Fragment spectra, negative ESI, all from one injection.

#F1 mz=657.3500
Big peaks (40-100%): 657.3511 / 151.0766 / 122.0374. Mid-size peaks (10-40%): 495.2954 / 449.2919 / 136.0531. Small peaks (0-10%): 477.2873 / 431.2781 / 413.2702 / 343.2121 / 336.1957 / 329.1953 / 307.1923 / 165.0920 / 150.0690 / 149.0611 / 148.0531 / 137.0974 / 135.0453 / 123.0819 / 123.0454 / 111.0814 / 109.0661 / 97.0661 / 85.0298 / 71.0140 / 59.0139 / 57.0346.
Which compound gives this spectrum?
Likely formula C33H54O13 ([M-H]-, ion C33H53O13-). CE 27.5.
Annotated peaks: m/z 59.0139 C2H3O2- | m/z 97.0661 C6H9O- | m/z 122.0374 C7H6O2-• | m/z 123.0454 C7H7O2- | m/z 123.0819 C8H11O- | m/z 135.0453 C8H7O2- | m/z 136.0531 C8H8O2-• | m/z 149.0611 C9H9O2- | m/z 150.0690 C9H10O2-• | m/z 151.0766 C9H11O2- | m/z 165.0920 C10H13O2- | m/z 307.1923 C18H27O4- | m/z 343.2121 C18H31O6- | m/z 413.2702 C26H37O4- | m/z 449.2919 C26H41O6- | m/z 477.2873 C27H41O7- | m/z 495.2954 C27H43O8- | m/z 657.3511 C33H53O13- (precursor)

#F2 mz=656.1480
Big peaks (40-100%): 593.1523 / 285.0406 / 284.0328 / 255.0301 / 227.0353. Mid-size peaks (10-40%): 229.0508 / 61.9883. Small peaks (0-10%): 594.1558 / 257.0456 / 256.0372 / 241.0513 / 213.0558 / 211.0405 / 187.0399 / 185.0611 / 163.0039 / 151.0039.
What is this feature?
Ranked ion formulas (unconfirmed): C27H30NO18-, score 0.76. Assuming C27H30NO18-: peaks explained: 285.0406 C15H9O6-, 257.0456 C14H9O5-, 229.0508 C13H9O4-, 227.0353 C13H7O4-. CE 27.5.

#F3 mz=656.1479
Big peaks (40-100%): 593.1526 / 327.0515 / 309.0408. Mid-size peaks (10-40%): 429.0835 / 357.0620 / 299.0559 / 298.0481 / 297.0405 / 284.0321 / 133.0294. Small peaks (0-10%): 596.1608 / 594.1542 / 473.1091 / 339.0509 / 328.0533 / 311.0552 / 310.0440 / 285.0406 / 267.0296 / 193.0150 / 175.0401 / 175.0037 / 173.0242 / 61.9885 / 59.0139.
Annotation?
Ranked ion formulas (unconfirmed): C27H30NO18-, score 0.74. The first would be C27H31NO18 as [M-H]-. Assuming C27H30NO18-: main product ions: 473.1091 C23H21O11-, 429.0835 C21H17O10-, 357.0620 C18H13O8-, 339.0509 C18H11O7-, 327.0515 C17H11O7-, 309.0408 C17H9O6-, 299.0559 C16H11O6-, 297.0405 C16H9O6-, 285.0406 C15H9O6-, 133.0294 C8H5O2-. CE 27.5.

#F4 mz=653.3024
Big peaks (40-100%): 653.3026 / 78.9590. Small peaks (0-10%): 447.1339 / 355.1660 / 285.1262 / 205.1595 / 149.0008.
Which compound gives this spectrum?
Best ion formula, uncertain: C33H51O9P2-. CE 27.5.
Annotated peaks: m/z 78.9590 O3P- | m/z 149.0008 C4H6O4P- | m/z 447.1339 C19H29O8P2- | m/z 653.3026 C33H51O9P2- (precursor)

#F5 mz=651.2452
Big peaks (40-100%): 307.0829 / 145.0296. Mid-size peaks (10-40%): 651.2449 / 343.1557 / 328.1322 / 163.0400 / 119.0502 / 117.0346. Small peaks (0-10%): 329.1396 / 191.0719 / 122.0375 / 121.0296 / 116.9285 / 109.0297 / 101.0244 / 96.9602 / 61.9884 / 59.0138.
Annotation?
Best ion formula, uncertain: C35H39O12-. CE 27.5.
Annotated peaks: m/z 59.0138 C2H3O2- | m/z 117.0346 C8H5O- | m/z 119.0502 C8H7O- | m/z 121.0296 C7H5O2- | m/z 145.0296 C9H5O2- | m/z 163.0400 C9H7O3- | m/z 307.0829 C15H15O7- | m/z 328.1322 C19H20O5-• | m/z 329.1396 C19H21O5- | m/z 343.1557 C20H23O5- | m/z 651.2449 C35H39O12- (precursor)

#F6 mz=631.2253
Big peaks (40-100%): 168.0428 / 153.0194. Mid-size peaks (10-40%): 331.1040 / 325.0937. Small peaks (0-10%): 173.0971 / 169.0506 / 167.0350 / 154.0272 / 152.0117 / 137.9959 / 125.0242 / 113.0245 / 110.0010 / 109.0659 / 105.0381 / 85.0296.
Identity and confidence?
Ranked ion formulas (unconfirmed): C28H39O16-, score 0.76. The first would be C28H40O16 as [M-H]-. Assuming C28H39O16-: peaks explained: 331.1040 C14H19O9-, 325.0937 C15H17O8-, 169.0506 C8H9O4-, 167.0350 C8H7O4-, 153.0194 C7H5O4-, 125.0242 C6H5O3-. CE 27.5.

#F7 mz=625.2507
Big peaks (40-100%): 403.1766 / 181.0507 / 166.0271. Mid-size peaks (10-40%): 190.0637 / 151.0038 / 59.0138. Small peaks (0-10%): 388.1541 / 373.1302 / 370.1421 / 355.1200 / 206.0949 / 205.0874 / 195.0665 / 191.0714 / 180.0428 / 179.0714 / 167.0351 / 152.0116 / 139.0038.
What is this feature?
Ranked ion formulas (unconfirmed): C30H41O14-, score 0.84. The first would be C30H42O14 as [M-H]-. Assuming C30H41O14-: peaks explained: 403.1766 C22H27O7-, 373.1302 C20H21O7-, 205.0874 C12H13O3-, 191.0714 C11H11O3-, 181.0507 C9H9O4-, 167.0351 C8H7O4-, 59.0138 C2H3O2-. CE 27.5.

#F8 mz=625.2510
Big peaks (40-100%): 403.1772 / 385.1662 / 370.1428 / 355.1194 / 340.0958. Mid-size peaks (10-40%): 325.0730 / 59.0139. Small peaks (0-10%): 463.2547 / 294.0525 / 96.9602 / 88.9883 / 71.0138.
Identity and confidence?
Likely formula C28H38O12 ([M+CH3COO]-, ion C30H41O14-). CE 27.5.
Annotated peaks: m/z 59.0139 C2H3O2- | m/z 71.0138 C3H3O2- | m/z 325.0730 C18H13O6- | m/z 340.0958 C19H16O6-• | m/z 355.1194 C20H19O6- | m/z 370.1428 C21H22O6-• | m/z 385.1662 C22H25O6- | m/z 403.1772 C22H27O7-

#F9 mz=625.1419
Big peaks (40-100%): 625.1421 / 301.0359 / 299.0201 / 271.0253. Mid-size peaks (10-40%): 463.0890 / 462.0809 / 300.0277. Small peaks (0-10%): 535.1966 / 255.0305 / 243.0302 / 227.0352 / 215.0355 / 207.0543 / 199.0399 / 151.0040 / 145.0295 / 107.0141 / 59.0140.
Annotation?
Tentatively q-Gal-glu, O=c1c(OC2OC(CO)C(O)C(O)C2O)c(-c2ccc(O)c(O)c2)oc2cc(OC3OC(CO)C(O)C(O)C3O)cc(O)c12 or a related isomer (C27H30O17, [M-H]-). CE 27.5.
Annotated peaks: m/z 199.0399 C12H7O3- | m/z 227.0352 C13H7O4- | m/z 243.0302 C13H7O5- | m/z 300.0277 C15H8O7-• | m/z 301.0359 C15H9O7- | m/z 462.0809 C21H18O12-• | m/z 463.0890 C21H19O12- | m/z 625.1421 C27H29O17- (precursor)
Candidates for C27H30O17 [M-H]-, with the chance of each: q-Gal-glu, O=c1c(OC2OC(CO)C(O)C(O)C2O)c(-c2ccc(O)c(O)c2)oc2cc(OC3OC(CO)C(O)C(O)C3O)cc(O)c12: 0.65 | COC1OC(Oc2cc(O)c3c(=O)c(OC4OC(CO)C(O)C(O)C4O)c(-c4ccc(O)c(O)c4)oc3c2)C(O)C(O)C1O: 0.04 | not listed: 0.31

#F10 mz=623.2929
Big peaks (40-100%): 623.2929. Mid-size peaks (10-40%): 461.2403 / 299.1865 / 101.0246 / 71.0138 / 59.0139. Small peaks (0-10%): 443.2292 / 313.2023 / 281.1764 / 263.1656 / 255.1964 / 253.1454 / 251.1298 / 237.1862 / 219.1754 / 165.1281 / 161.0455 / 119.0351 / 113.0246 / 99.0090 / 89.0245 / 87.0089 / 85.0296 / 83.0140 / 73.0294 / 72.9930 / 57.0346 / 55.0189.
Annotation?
Best ion formula, uncertain: C28H47O15-. CE 27.5.
Annotated peaks: m/z 55.0189 C3H3O- | m/z 57.0346 C3H5O- | m/z 59.0139 C2H3O2- | m/z 71.0138 C3H3O2- | m/z 72.9930 C2HO3- | m/z 73.0294 C3H5O2- | m/z 83.0140 C4H3O2- | m/z 85.0296 C4H5O2- | m/z 87.0089 C3H3O3- | m/z 89.0245 C3H5O3- | m/z 99.0090 C4H3O3- | m/z 101.0246 C4H5O3- | m/z 113.0246 C5H5O3- | m/z 119.0351 C4H7O4- | m/z 161.0455 C6H9O5- | m/z 165.1281 C11H17O- | m/z 219.1754 C15H23O- | m/z 237.1862 C15H25O2- | m/z 251.1298 C14H19O4- | m/z 253.1454 C14H21O4- | m/z 255.1964 C15H27O3- | m/z 263.1656 C16H23O3- | m/z 281.1764 C16H25O4- | m/z 299.1865 C16H27O5- | m/z 313.2023 C17H29O5- | m/z 443.2292 C22H35O9- | m/z 461.2403 C22H37O10- | m/z 623.2929 C28H47O15- (precursor)

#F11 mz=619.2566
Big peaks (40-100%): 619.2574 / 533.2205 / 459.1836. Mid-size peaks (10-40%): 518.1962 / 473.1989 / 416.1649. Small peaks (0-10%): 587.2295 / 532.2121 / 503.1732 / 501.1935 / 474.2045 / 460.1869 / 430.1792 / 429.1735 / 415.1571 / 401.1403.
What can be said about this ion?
Precursor loses C6H10O4 to 473.1989. Ranked ion formulas (unconfirmed): C36H35N4O6-, score 0.13. CE 27.5.

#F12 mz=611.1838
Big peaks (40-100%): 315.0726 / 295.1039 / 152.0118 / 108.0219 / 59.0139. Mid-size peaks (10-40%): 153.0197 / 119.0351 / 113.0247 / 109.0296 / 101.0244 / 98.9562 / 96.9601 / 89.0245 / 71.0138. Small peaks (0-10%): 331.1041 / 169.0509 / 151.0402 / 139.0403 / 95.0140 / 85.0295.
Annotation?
Ranked ion formulas (unconfirmed): C24H35O18-, score 0.74. Assuming C24H35O18-: assigned ions: 331.1041 C14H19O9-, 315.0726 C13H15O9-, 295.1039 C11H19O9-, 169.0509 C8H9O4-, 153.0197 C7H5O4-, 139.0403 C7H7O3-, 119.0351 C4H7O4-, 113.0247 C5H5O3-, 109.0296 C6H5O2-, 101.0244 C4H5O3-, 89.0245 C3H5O3-, 85.0295 C4H5O2-, 71.0138 C3H3O2-, 59.0139 C2H3O2-. CE 27.5.

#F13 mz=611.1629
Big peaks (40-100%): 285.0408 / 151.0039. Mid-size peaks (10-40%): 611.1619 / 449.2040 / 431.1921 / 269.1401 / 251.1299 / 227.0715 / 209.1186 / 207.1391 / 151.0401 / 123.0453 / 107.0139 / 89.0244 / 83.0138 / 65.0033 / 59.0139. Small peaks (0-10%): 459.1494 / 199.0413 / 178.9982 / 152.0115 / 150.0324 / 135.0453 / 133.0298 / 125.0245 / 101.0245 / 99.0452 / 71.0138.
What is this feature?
Tentatively CC1OC(OC2C(=O)c3c(O)cc(O)cc3OC2c2ccc(O)c(O)c2)C(O)C(OC2OC(CO)C(O)C(O)C2O)C1O or a related isomer (C27H32O16, [M-H]-). CE 27.5.
Annotated peaks: m/z 59.0139 C2H3O2- | m/z 65.0033 C4HO- | m/z 71.0138 C3H3O2- | m/z 83.0138 C4H3O2- | m/z 89.0244 C3H5O3- | m/z 99.0452 C5H7O2- | m/z 101.0245 C4H5O3- | m/z 123.0453 C7H7O2- | m/z 125.0245 C6H5O3- | m/z 133.0298 C8H5O2- | m/z 135.0453 C8H7O2- | m/z 151.0401 C8H7O3- | m/z 199.0413 C12H7O3- | m/z 207.1391 C13H19O2- | m/z 209.1186 C12H17O3- | m/z 227.0715 C14H11O3- | m/z 251.1299 C14H19O4- | m/z 269.1401 C14H21O5- | m/z 285.0408 C15H9O6- | m/z 611.1619 C27H31O16- (precursor)

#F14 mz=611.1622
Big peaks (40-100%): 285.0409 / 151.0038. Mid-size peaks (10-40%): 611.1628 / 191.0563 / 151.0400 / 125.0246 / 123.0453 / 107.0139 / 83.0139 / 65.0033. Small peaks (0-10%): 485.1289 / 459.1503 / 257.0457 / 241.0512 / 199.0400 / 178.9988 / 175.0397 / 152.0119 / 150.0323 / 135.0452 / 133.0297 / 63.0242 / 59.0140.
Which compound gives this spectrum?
Tentatively CC1OC(OC2C(=O)c3c(O)cc(O)cc3OC2c2ccc(O)c(O)c2)C(O)C(OC2OC(CO)C(O)C(O)C2O)C1O or a related isomer (C27H32O16, [M-H]-). Class: Flavonoids. CE 27.5.
Annotated peaks: m/z 59.0140 C2H3O2- | m/z 65.0033 C4HO- | m/z 83.0139 C4H3O2- | m/z 123.0453 C7H7O2- | m/z 125.0246 C6H5O3- | m/z 133.0297 C8H5O2- | m/z 135.0452 C8H7O2- | m/z 151.0400 C8H7O3- | m/z 191.0563 C7H11O6- | m/z 199.0400 C12H7O3- | m/z 241.0512 C14H9O4- | m/z 285.0409 C15H9O6- | m/z 611.1628 C27H31O16- (precursor)

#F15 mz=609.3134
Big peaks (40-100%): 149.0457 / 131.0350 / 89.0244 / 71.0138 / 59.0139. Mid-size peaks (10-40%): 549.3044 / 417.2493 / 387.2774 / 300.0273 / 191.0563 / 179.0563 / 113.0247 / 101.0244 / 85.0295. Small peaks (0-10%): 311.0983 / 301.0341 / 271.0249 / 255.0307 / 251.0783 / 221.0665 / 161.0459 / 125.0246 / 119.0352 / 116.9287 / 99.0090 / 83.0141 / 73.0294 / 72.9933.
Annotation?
Best ion formula, uncertain: C28H49O14-. CE 27.5.
Annotated peaks: m/z 59.0139 C2H3O2- | m/z 71.0138 C3H3O2- | m/z 72.9933 C2HO3- | m/z 73.0294 C3H5O2- | m/z 83.0141 C4H3O2- | m/z 85.0295 C4H5O2- | m/z 89.0244 C3H5O3- | m/z 99.0090 C4H3O3- | m/z 101.0244 C4H5O3- | m/z 113.0247 C5H5O3- | m/z 119.0352 C4H7O4- | m/z 125.0246 C6H5O3- | m/z 131.0350 C5H7O4- | m/z 149.0457 C5H9O5- | m/z 179.0563 C6H11O6- | m/z 191.0563 C7H11O6- | m/z 221.0665 C8H13O7- | m/z 251.0783 C9H15O8- | m/z 300.0273 C15H8O7-• | m/z 311.0983 C11H19O10- | m/z 417.2493 C21H37O8-

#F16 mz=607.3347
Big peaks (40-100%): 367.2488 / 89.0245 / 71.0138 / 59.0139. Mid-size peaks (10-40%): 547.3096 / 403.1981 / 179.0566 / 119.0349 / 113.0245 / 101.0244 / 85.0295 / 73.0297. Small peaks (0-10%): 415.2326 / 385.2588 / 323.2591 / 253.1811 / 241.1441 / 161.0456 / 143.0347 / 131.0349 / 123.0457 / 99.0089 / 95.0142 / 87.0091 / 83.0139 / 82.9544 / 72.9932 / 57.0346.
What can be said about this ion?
Best ion formula, uncertain: C29H51O13-. CE 27.5.
Annotated peaks: m/z 57.0346 C3H5O- | m/z 59.0139 C2H3O2- | m/z 71.0138 C3H3O2- | m/z 73.0297 C3H5O2- | m/z 83.0139 C4H3O2- | m/z 85.0295 C4H5O2- | m/z 87.0091 C3H3O3- | m/z 89.0245 C3H5O3- | m/z 95.0142 C5H3O2- | m/z 101.0244 C4H5O3- | m/z 113.0245 C5H5O3- | m/z 119.0349 C4H7O4- | m/z 131.0349 C5H7O4- | m/z 161.0456 C6H9O5- | m/z 179.0566 C6H11O6- | m/z 241.1441 C13H21O4- | m/z 253.1811 C15H25O3- | m/z 323.2591 C20H35O3- | m/z 367.2488 C21H35O5- | m/z 403.1981 C19H31O9-

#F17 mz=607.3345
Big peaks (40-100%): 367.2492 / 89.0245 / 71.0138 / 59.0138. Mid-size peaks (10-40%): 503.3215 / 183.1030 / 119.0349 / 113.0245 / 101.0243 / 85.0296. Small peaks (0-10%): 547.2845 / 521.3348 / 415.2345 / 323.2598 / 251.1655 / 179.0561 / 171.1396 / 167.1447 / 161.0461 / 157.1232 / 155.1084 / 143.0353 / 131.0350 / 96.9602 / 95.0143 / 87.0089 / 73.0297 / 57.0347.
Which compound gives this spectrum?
Best ion formula, uncertain: C29H51O13-. CE 27.5.
Annotated peaks: m/z 57.0347 C3H5O- | m/z 59.0138 C2H3O2- | m/z 71.0138 C3H3O2- | m/z 73.0297 C3H5O2- | m/z 85.0296 C4H5O2- | m/z 89.0245 C3H5O3- | m/z 95.0143 C5H3O2- | m/z 101.0243 C4H5O3- | m/z 113.0245 C5H5O3- | m/z 119.0349 C4H7O4- | m/z 131.0350 C5H7O4- | m/z 161.0461 C6H9O5- | m/z 179.0561 C6H11O6- | m/z 183.1030 C10H15O3- | m/z 323.2598 C20H35O3- | m/z 367.2492 C21H35O5- | m/z 415.2345 C21H35O8- | m/z 521.3348 C26H49O10- (loss of C3H2O3)

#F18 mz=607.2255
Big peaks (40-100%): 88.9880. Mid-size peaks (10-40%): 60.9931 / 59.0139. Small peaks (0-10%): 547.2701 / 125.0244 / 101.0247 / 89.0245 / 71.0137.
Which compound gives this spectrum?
Ranked ion formulas (unconfirmed): C26H39O16-, score 0.60. Assuming C26H39O16-: peaks explained: 125.0244 C6H5O3-, 101.0247 C4H5O3-, 89.0245 C3H5O3-, 88.9880 C2HO4-, 71.0137 C3H3O2-, 60.9931 CHO3-, 59.0139 C2H3O2-. CE 27.5.

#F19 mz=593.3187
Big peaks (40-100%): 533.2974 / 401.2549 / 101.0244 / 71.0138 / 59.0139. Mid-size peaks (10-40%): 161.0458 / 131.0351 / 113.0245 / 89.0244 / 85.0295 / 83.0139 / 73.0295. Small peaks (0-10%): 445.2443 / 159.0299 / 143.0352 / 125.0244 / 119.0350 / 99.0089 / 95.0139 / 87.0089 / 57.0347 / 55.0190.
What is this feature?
Likely formula C26H46O11 ([M+CH3COO]-, ion C28H49O13-). CE 27.5.
Annotated peaks: m/z 55.0190 C3H3O- | m/z 57.0347 C3H5O- | m/z 59.0139 C2H3O2- | m/z 71.0138 C3H3O2- | m/z 73.0295 C3H5O2- | m/z 83.0139 C4H3O2- | m/z 85.0295 C4H5O2- | m/z 89.0244 C3H5O3- | m/z 95.0139 C5H3O2- | m/z 99.0089 C4H3O3- | m/z 101.0244 C4H5O3- | m/z 113.0245 C5H5O3- | m/z 119.0350 C4H7O4- | m/z 131.0351 C5H7O4- | m/z 159.0299 C6H7O5- | m/z 161.0458 C6H9O5- | m/z 401.2549 C21H37O7- | m/z 445.2443 C22H37O9- | m/z 533.2974 C26H45O11- (loss of C2H4O2)
Candidates for C26H46O11 [M+CH3COO]-, with the chance of each: CC1(O)CCCC2(C)CCC(C(C)(C)OC3OC(COC4OCC(O)(CO)C4O)C(O)C(O)C3O)CC12: 0.07 | CC(C)(O)C1CCC2(C)CCCC(C)(OC3OC(COC4OCC(O)C(O)C4O)C(O)C(O)C3O)C2C1 (in silico): 0.03 | not listed: 0.90

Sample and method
Species named by the depositors: Illicium henryi
Instrument: Q Exactive
Project: Reference metabolome of Illicium henryi, several tissues, redundant spectra removed
